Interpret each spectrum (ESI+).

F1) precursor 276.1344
dominant [>60%]:
188.0706 [C11H10NO2+ (C3H8N2O lost)]
major [25-60%]:
205.0972 [C11H13N2O2+ (C3H5NO lost)]
minor [5-25%]:
99.0557 [C4H7N2O+]	135.0441 [C8H7O2+]	142.0777	146.0600 [C9H8NO+]	189.0740	206.1005	276.1334 [C14H18N3O3+ (precursor)]
trace [<5%]:
132.0809 [C9H10N+]
-> Likely Alanyl-tryptophan, CC(N)C(=O)NC(Cc1c[nH]c2ccccc12)C(=O)O or a close isomer (C14H17N3O3, [M+H]+). Class: Carboxylic acids and derivatives. Confidence 0.73. It comes off at 103 s.
Ranked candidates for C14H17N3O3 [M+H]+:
- 0.73 Alanyl-tryptophan, CC(N)C(=O)NC(Cc1c[nH]c2ccccc12)C(=O)O
- 0.27 other

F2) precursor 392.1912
dominant [>60%]:
167.0702 [C9H11O3+]	213.1121 [C11H17O4+]
major [25-60%]:
163.0753 [C10H11O2+]	195.1015 [C11H15O3+]
minor [5-25%]:
107.0495 [C7H7O+]	135.0805 [C9H11O+]	149.0233 [C8H5O3+]	168.0736	196.1050	214.1154
-> Tentatively Dihydrosyringin, COc1cc(CCCO)cc(OC)c1OC1OC(CO)C(O)C(O)C1O or a related isomer (C17H26O9, [M+NH4]+). Class: Organooxygen compounds. Confidence 0.62. It comes off at 109 s.
Ranked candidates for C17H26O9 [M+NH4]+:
- 0.62 Dihydrosyringin, COc1cc(CCCO)cc(OC)c1OC1OC(CO)C(O)C(O)C1O
- 0.38 other

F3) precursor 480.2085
dominant [>60%]:
115.0392 [C5H7O3+]	151.0753 [C9H11O2+]
major [25-60%]:
87.0446 [C4H7O2+]	97.0288 [C5H5O2+]	133.0496 [C5H9O4+]	185.0807 [C9H13O4+]	193.0857 [C11H13O3+]
minor [5-25%]:
85.0289 [C4H5O2+]	179.0702 [C10H11O3+]	247.0963 [C14H15O4+]
-> Tentatively COc1cc(CCOC2OC(COC3OCC(O)(CO)C3O)C(O)C(O)C2O)ccc1O or a related isomer (C20H30O12, [M+NH4]+). Confidence 0.51. It comes off at 108 s.
Ranked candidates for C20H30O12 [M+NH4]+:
- 0.13 COc1cc(CCOC2OC(COC3OCC(O)(CO)C3O)C(O)C(O)C2O)ccc1O
- 0.05 COc1cc(CCO)ccc1OC1OC(COC2OCC(O)(CO)C2O)C(O)C(O)C1O
- 0.82 other

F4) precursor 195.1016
dominant [>60%]:
182.0573
major [25-60%]:
151.0390 [C8H7O3+ (C3H8 lost)]
minor [5-25%]:
107.0494 [C7H7O+ (C4H8O2 lost)]	125.0599 [C7H9O2+ (C4H6O lost)]	135.0805 [C9H11O+ (C2H4O2 lost)]	137.0597 [C8H9O2+ (C3H6O lost)]	153.0545 [C8H9O3+ (C3H6 lost)]	167.0701 [C9H11O3+ (C2H4 lost)]	179.0701 [C10H11O3+ (CH4 lost)]	195.1016 [C11H15O3+ (precursor)]
-> Ion formula C11H15O3+; adduct and structure open. Confidence 1.00. It comes off at 111 s.

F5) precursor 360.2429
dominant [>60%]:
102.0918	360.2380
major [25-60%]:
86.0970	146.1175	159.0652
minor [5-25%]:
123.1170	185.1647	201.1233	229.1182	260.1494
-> Small ions: 146.1175 C7H16NO2+, 123.1170 C9H15+, 102.0918 C5H12NO+, 86.0970 C5H12N+. It comes off at 124 s.

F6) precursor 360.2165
dominant [>60%]:
86.0969 [C5H12N+]	87.0446 [C4H7O2+]	181.0494 [C9H9O4+]
major [25-60%]:
118.0864 [C5H12NO2+]	137.0597 [C8H9O2+]	185.1647	197.1284	215.1389
minor [5-25%]:
131.0704 [C6H11O3+]	165.0909 [C10H13O2+]
-> Tentative composition C21H30NO4+. Confidence 0.57. It comes off at 101 s.

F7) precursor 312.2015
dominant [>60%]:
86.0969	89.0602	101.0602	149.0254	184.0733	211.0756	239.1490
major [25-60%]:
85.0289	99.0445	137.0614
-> Small ions: 101.0602 C5H9O2+, 99.0445 C5H7O2+, 89.0602 C4H9O2+, 86.0969 C5H12N+, 85.0289 C4H5O2+. It comes off at 109 s.

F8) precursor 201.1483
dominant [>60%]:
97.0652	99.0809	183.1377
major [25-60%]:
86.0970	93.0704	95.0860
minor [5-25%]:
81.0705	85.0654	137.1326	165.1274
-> Neutral losses: H2O to 183.1377, 2 H2O to 165.1274, CH2O2 + H2O to 137.1326. Small ions: 137.1326 C10H17+, 99.0809 C6H11O+, 97.0652 C6H9O+, 95.0860 C7H11+, 85.0654 C5H9O+, 81.0705 C6H9+. It comes off at 117 s.

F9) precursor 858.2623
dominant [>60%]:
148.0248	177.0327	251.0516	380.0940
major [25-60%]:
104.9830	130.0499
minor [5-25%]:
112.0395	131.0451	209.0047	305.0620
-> Small ions: 130.0499 C5H8NO3+, 112.0395 C5H6NO2+. It comes off at 112 s.

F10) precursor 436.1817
dominant [>60%]:
107.0495 [C7H7O+]
minor [5-25%]:
85.0290 [C4H5O2+]	86.0972	89.0602 [C4H9O2+]	97.0289 [C5H5O2+]	108.0528	115.0393 [C5H7O3+]	127.0392 [C6H7O3+]	133.0497 [C5H9O4+]	145.0496 [C6H9O4+]
-> Likely formula C18H26O11 ([M+NH4]+, ion C18H30NO11+). Confidence 0.90. It comes off at 103 s.
Ranked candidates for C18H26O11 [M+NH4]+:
- 0.06 OCc1ccccc1OC1OC(COC2OCC(O)(CO)C2O)C(O)C(O)C1O
- 0.06 OCc1ccc(OC2OC(COC3OCC(O)(CO)C3O)C(O)C(O)C2O)cc1
- 0.06 OCC1(O)COC(OCC2OC(OCc3ccc(O)cc3)C(O)C(O)C2O)C1O
- 0.04 OCC1OC(OCc2ccc(O)cc2)C(O)C(O)C1(O)C1OCC(O)(CO)C1O
- 0.78 other

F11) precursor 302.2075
dominant [>60%]:
137.0597 [C8H9O2+]	143.1179 [C7H15N2O+]
major [25-60%]:
86.0970 [C5H12N+]	171.1127 [C8H15N2O2+]
minor [5-25%]:
132.1019 [C6H14NO2+]	144.1216	157.1335 [C8H17N2O+]	185.1293 [C9H17N2O2+]	189.1232 [C8H17N2O3+]
trace [<5%]:
138.0630
-> Likely formula C14H27N3O4 ([M+H]+, ion C14H28N3O4+). Confidence 0.89. It comes off at 110 s.
Ranked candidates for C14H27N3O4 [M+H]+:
- 0.18 Ala-Val-Leu, CC(C)CC(NC(=O)C(NC(=O)C(C)N)C(C)C)C(=O)O
- 0.09 Ala-Val-Ile, CCC(C)C(NC(=O)C(NC(=O)C(C)N)C(C)C)C(=O)O
- 0.73 other

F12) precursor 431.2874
dominant [>60%]:
86.0969 [C5H12N+]	185.1648 [C10H21N2O+]	213.1596 [C11H21N2O2+]
major [25-60%]:
219.1337 [C9H19N2O4+]
minor [5-25%]:
120.0656 [C4H10NO3+]	186.1684	201.1234 [C9H17N2O3+]	214.1628	220.1374	312.2279 [C16H30N3O3+]
-> Likely formula C20H38N4O6 ([M+H]+, ion C20H39N4O6+). Class: Polypeptides. Confidence 0.81. It comes off at 102 s.

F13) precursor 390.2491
dominant [>60%]:
102.0918 [C5H12NO+]	149.0233 [C8H5O3+]
major [25-60%]:
244.1080	390.2485 [C19H36NO7+ (precursor)]
minor [5-25%]:
123.1170 [C9H15+]	129.1024	161.0597 [C10H9O2+]	167.0339 [C8H7O4+]	185.0806 [C9H13O4+]	193.0859 [C11H13O3+]
-> Likely formula C19H35NO7 ([M+H]+, ion C19H36NO7+). Confidence 0.77. It comes off at 105 s.
Ranked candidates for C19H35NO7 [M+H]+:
- 0.13 CC1(C)CC(OC(=O)CCC(=O)OCCOCCO)CC(C)(C)N1CCO (in silico)
- 0.87 other

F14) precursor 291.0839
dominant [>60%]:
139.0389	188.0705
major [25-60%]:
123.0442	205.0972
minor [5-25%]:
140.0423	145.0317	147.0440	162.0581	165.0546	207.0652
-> Small ions: 139.0389 C7H7O3+, 123.0442 C7H7O2+. It comes off at 98 s.

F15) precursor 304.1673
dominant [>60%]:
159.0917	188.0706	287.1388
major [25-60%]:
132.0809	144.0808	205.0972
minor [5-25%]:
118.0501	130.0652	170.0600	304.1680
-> Small ions: 159.0917 C10H11N2+, 144.0808 C10H10N+, 132.0809 C9H10N+, 130.0652 C9H8N+, 118.0501 C4H8NO3+. It comes off at 120 s.

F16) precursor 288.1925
dominant [>60%]:
225.1596 [C12H21N2O2+ (CH5NO2 lost)]	271.1649 [C13H23N2O4+ (NH3 lost)]
major [25-60%]:
86.0969 [C5H12N+]	113.0712 [C5H9N2O+]	129.1023 [C6H13N2O+]	143.1178 [C7H15N2O+]
minor [5-25%]:
140.1069 [C8H14NO+]	226.1628	253.1548 [C13H21N2O3+ (H2O + NH3 lost)]	272.1678
-> Tentative composition C13H26N3O4+. Confidence 0.78. It comes off at 102 s.

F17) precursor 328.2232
dominant [>60%]:
116.0708 [C5H10NO2+]
major [25-60%]:
86.0970 [C5H12N+]	120.0810 [C8H10N+]	185.1648 [C10H21N2O+]
minor [5-25%]:
87.0446 [C4H7O2+]	89.0602	133.0860	200.1029 [C8H14N3O3+]	213.1596 [C11H21N2O2+]	215.1390 [C10H19N2O3+]
-> Tentatively Ile-Val-Pro, CCC(C)C(N)C(=O)NC(C(=O)N1CCCC1C(=O)O)C(C)C or a related isomer (C16H29N3O4, [M+H]+). Class: Carboxylic acids and derivatives. Confidence 0.51. It comes off at 109 s.
Ranked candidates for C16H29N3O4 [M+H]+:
- 0.07 Leu-Val-Pro, CC(C)CC(N)C(=O)NC(C(=O)N1CCCC1C(=O)O)C(C)C
- 0.05 Val-Leu-Pro, CC(C)CC(NC(=O)C(N)C(C)C)C(=O)N1CCCC1C(=O)O
- 0.04 Ile-Val-Pro, CCC(C)C(N)C(=O)NC(C(=O)N1CCCC1C(=O)O)C(C)C
- 0.84 other

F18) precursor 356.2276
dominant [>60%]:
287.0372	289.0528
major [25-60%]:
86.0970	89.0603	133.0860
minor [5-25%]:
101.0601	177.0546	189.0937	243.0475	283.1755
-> Tentative composition C15H34NO8+. This scan alone may not settle the call. Some main peaks are unassigned, so the spectrum may be mixed. It comes off at 124 s.

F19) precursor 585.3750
dominant [>60%]:
102.0917 [C5H12NO+]	585.3743 [C30H53N2O9+ (precursor)]
major [25-60%]:
202.1073 [C9H16NO4+]
minor [5-25%]:
84.0813 [C5H10N+]	103.0950	123.1170 [C9H15+]	284.1855 [C15H26NO4+]	385.2694 [C20H37N2O5+]
trace [<5%]:
128.1071 [C7H14NO+]	184.1696 [C11H22NO+]
-> Tentative composition C30H53N2O9+. Confidence 0.69. It comes off at 115 s.
Ranked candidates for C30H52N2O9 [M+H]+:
- 0.10 CC1(C)CC(OC(=O)CCC(=O)OC2CC(C)(C)N(CCOC(=O)CCC(=O)O)C(C)(C)C2)CC(C)(C)N1CCO (in silico)
- 0.90 other

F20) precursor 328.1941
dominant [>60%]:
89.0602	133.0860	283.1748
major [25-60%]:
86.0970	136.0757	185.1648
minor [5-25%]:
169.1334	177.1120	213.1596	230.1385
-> Small ions: 136.0757 C8H10NO+, 133.0860 C6H13O3+, 89.0602 C4H9O2+, 86.0970 C5H12N+. It comes off at 122 s.

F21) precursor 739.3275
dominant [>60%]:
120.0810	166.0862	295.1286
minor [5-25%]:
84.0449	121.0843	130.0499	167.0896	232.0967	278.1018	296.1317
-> Small ions: 130.0499 C5H8NO3+, 120.0810 C8H10N+, 84.0449 C4H6NO+. It comes off at 96 s.

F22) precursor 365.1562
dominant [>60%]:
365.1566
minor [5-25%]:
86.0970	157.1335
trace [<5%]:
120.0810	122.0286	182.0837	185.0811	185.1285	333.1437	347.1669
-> Small ions: 157.1335 C8H17N2O+, 120.0810 C8H10N+, 86.0970 C5H12N+. It comes off at 111 s.

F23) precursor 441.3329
dominant [>60%]:
102.0917 [C5H12NO+]	441.3322 [C24H45N2O5+ (precursor)]
minor [5-25%]:
84.0813 [C5H10N+]	86.0969 [C5H12N+]	103.0950	116.0708 [C5H10NO2+]	123.1170 [C9H15+]	129.1022 [C6H13N2O+]	140.1434 [C9H18N+]
trace [<5%]:
231.0978 [C9H15N2O5+]
-> Likely formula C24H44N2O5 ([M+H]+, ion C24H45N2O5+). Confidence 0.87. It comes off at 100 s.
Ranked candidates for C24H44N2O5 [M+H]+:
- 0.16 CC1(C)CC(OC(=O)CCC(=O)OC2CC(C)(C)N(CCO)C(C)(C)C2)CC(C)(C)N1 (in silico)
- 0.84 other

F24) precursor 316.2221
dominant [>60%]:
171.1491 [C9H19N2O+]
major [25-60%]:
86.0970 [C5H12N+]	116.0709 [C5H10NO2+]	199.1440 [C10H19N2O2+]
minor [5-25%]:
87.0446 [C4H7O2+]	172.1528	173.1283 [C8H17N2O2+]	199.1804 [C11H23N2O+]	200.1030 [C8H14N3O3+]	217.1545 [C10H21N2O3+ (C5H9NO lost)]
-> Likely formula C15H29N3O4 ([M+H]+, ion C15H30N3O4+). This scan alone may not settle the call. Confidence 0.81. It comes off at 97 s.
Ranked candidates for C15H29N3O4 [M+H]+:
- 0.11 Leu-Leu-Ala, CC(C)CC(N)C(=O)NC(CC(C)C)C(=O)NC(C)C(=O)O
- 0.05 Leu-Ile-Ala, CCC(C)C(NC(=O)C(N)CC(C)C)C(=O)NC(C)C(=O)O
- 0.04 Ile-Leu-Ala, CCC(C)C(N)C(=O)NC(CC(C)C)C(=O)NC(C)C(=O)O
- 0.04 Ile-Ile-Ala, CCC(C)C(N)C(=O)NC(C(=O)NC(C)C(=O)O)C(C)CC
- 0.76 other

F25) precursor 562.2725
dominant [>60%]:
173.0921 [C7H13N2O3+]	201.0869 [C8H13N2O4+]
major [25-60%]:
86.0970 [C5H12N+]	102.0554 [C4H8NO2+]	132.1020 [C6H14NO2+]	213.0869 [C9H13N2O4+]	233.1492 [C10H21N2O4+]
minor [5-25%]:
155.0813 [C7H11N2O2+]	231.0985 [C9H15N2O5+]	431.1771 [C17H27N4O9+]
-> Tentative composition C23H40N5O11+. Confidence 0.71. It comes off at 103 s.

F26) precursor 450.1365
dominant [>60%]:
116.0531 [C5H10NS+]	214.0532 [C9H12NO3S+]
major [25-60%]:
87.0268 [C4H7S+]	127.0213 [C6H7OS+]	231.0796 [C9H15N2O3S+]	273.0903 [C11H17N2O4S+]	360.1223 [C14H22N3O6S+ (C3H6OS lost)]	409.0972 [C14H23N3O7S2+•]
minor [5-25%]:
99.0268 [C5H7S+]	115.0393 [C5H7O3+]
-> Likely formula C17H27N3O7S2 ([M+H]+, ion C17H28N3O7S2+). Confidence 0.75. It comes off at 100 s.

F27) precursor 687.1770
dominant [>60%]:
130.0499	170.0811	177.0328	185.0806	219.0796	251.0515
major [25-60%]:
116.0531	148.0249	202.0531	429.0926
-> Small ions: 130.0499 C5H8NO3+. It comes off at 110 s.

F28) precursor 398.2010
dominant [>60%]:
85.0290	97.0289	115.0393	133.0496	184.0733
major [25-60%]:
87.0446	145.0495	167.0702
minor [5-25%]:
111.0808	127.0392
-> Small ions: 127.0392 C6H7O3+, 115.0393 C5H7O3+, 111.0808 C7H11O+, 97.0289 C5H5O2+, 87.0446 C4H7O2+, 85.0290 C4H5O2+. It comes off at 109 s.

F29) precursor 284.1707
dominant [>60%]:
89.0602 [C4H9O2+]	133.0860 [C6H13O3+]	239.1487 [C10H23O6+ (CH3NO lost)]
major [25-60%]:
253.0857
minor [5-25%]:
116.0708	151.0964 [C6H15O4+]	177.1121 [C8H17O4+]	225.0910	240.1522	267.1435 [C11H23O7+ (NH3 lost)]
-> Likely formula C11H22O7 ([M+NH4]+, ion C11H26NO7+). Confidence 0.77. It comes off at 108 s.
Ranked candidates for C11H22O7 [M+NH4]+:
- 0.20 O=COCCOCCOCCOCCOCCO (in silico)
- 0.80 other

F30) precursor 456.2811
dominant [>60%]:
169.1335 [C9H17N2O+]	197.1284 [C10H17N2O2+]	314.2071 [C15H28N3O4+]
minor [5-25%]:
115.0868 [C5H11N2O+]	170.1371	198.1319	217.1545 [C10H21N2O3+]	240.1340 [C11H18N3O3+]	315.2103	339.2024 [C16H27N4O4+]
-> Tentatively CC(N)C(=O)NC(C)C(=O)N1CCCC1C(=O)NC(C(=O)NC(C(=O)O)C(C)C)C(C)C or a related isomer (C21H37N5O6, [M+H]+). Class: Polypeptides. Confidence 0.61. It comes off at 108 s.
Ranked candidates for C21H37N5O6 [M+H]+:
- 0.61 CC(N)C(=O)NC(C)C(=O)N1CCCC1C(=O)NC(C(=O)NC(C(=O)O)C(C)C)C(C)C
- 0.39 other

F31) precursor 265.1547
dominant [>60%]:
166.0862 [C9H12NO2+ (C5H9NO lost)]
major [25-60%]:
120.0810 [C8H10N+]	265.1548 [C14H21N2O3+ (precursor)]
minor [5-25%]:
89.0602	102.0917 [C5H12NO+]	121.0844	133.0860	167.0896
trace [<5%]:
123.1169	219.1492 [C13H19N2O+ (CH2O2 lost)]
-> Tentatively 2-(5-aminopentanoylamino)-3-phenylpropanoic acid, NCCCCC(=O)NC(Cc1ccccc1)C(=O)O or a related isomer (C14H20N2O3, [M+H]+). Class: Carboxylic acids and derivatives. Confidence 0.51. It comes off at 107 s.
Ranked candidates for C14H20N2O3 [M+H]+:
- 0.24 2-(5-aminopentanoylamino)-3-phenylpropanoic acid, NCCCCC(=O)NC(Cc1ccccc1)C(=O)O
- 0.11 2-(4-aminopentanoylamino)-3-phenylpropanoic acid, CC(N)CCC(=O)NC(Cc1ccccc1)C(=O)O
- 0.04 2-[(4-amino-2-methylbutanoyl)amino]-3-phenylpropanoic acid, CC(CCN)C(=O)NC(Cc1ccccc1)C(=O)O
- 0.61 other

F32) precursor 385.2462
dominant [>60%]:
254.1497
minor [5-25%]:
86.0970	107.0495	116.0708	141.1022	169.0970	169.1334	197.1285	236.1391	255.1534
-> Small ions: 141.1022 C7H13N2O+, 116.0708 C5H10NO2+, 107.0495 C7H7O+, 86.0970 C5H12N+. It comes off at 101 s.

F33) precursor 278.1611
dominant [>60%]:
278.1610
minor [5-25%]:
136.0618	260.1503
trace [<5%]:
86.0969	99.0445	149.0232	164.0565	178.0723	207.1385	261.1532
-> Ranked ion formulas (unconfirmed): C13H20N5O2+ 0.89. Top candidate: [M+H]+ of C13H19N5O2. Assuming C13H20N5O2+: fragment formulas: 260.1503 C13H18N5O+, 178.0723 C7H8N5O+, 164.0565 C6H6N5O+, 136.0618 C5H6N5+, 99.0445 C5H7O2+, 86.0969 C5H12N+. Neutral losses: H2O to 260.1503. It comes off at 120 s.

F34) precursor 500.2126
dominant [>60%]:
137.0597 [C8H9O2+]
minor [5-25%]:
138.0630
trace [<5%]:
317.0840
-> Tentatively COc1cc(C(CO)C(O)c2ccc(OC3OC(CO)C(O)C(O)C3O)c(OC)c2)ccc1O or a related isomer (C23H30O11, [M+NH4]+). Confidence 0.51. It comes off at 106 s.
Ranked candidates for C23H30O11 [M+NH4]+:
- 0.12 Hovetrichoside A, COc1cc(C(CO)C(OC2OC(CO)C(O)C(O)C2O)c2ccc(O)c(OC)c2)ccc1O
- 0.11 COc1cc(C(CO)C(O)c2ccc(OC3OC(CO)C(O)C(O)C3O)c(OC)c2)ccc1O
- 0.77 other

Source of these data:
Listed for the study as a whole: Homo sapiens, environmental samples
Instrument: Orbitrap (Q-Exactive)
Preparation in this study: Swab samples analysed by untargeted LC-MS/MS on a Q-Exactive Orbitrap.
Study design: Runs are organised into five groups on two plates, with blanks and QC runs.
Material: swab
